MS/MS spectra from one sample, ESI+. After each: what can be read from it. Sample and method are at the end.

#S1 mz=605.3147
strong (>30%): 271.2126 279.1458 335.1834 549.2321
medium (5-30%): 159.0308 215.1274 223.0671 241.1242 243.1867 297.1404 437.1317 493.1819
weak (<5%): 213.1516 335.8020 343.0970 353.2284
Composition C33H51O6P2+; not identified further. This scan alone may not settle the call. Much of the strong signal is not assigned to this ion. It comes off at 20.0 min.

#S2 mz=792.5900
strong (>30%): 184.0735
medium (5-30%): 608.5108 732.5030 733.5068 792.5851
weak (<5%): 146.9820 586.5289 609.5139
Probably PC O-38:6, C46H82NO7P, as [M+H]+. It comes off at 20.0 min.
Peaks:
184.0735: C5H15NO4P+
792.5851: precursor

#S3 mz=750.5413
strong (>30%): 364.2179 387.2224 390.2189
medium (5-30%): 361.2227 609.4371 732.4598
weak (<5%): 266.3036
Probably PE 38:4, C43H78NO8P, as [M+H-H2O]+. It comes off at 20.2 min.
Peaks:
390.2189: C22H33NO3P+

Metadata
Species: Homo sapiens
Acquired on: LTQ Velos ETD
Sample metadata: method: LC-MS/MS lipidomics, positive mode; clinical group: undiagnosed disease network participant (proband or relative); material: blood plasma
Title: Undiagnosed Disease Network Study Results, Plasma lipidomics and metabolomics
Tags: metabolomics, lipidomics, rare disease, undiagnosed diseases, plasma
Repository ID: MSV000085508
